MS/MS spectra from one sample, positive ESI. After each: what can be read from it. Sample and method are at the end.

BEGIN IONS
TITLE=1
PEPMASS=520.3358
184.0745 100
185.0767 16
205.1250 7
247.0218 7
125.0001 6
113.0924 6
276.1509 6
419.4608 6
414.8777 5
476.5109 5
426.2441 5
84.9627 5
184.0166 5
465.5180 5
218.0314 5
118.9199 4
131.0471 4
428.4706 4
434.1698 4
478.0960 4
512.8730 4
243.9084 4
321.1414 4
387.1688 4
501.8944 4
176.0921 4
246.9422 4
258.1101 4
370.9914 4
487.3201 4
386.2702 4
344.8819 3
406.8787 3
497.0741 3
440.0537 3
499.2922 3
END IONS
Tentatively the lipid LPC 18:2 (C26H50NO7P, [M+H]+). This scan alone may not settle the call. Retention time: 5.7 min.
Fragment ions: 125.0001 C2H6O4P+ | 184.0166 C7H7NO3P+

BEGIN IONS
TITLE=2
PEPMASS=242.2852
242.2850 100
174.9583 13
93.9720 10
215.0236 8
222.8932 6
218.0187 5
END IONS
Best ion formula, uncertain: C16H36N+. Retention time: 5.8 min.

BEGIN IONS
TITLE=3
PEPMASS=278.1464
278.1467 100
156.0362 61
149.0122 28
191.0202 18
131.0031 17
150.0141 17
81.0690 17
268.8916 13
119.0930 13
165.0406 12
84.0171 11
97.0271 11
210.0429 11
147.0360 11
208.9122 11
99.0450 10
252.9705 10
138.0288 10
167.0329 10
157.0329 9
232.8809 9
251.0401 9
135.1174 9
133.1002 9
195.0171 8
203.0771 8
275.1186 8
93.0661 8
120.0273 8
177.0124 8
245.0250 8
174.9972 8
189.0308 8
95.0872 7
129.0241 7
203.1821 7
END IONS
Small ions: 99.0450 C5H7O2+. Retention time: 5.8 min.

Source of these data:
Sample origin: Homo sapiens
Acquired on: impact
Sample metadata: material: feces; extract: ethanol-water (9:1); clinical group: healthy; time: day 12; method: C18 reverse phase, ESI positive, Maxis Impact HD
Data set: Malawi Legume Study
Accession: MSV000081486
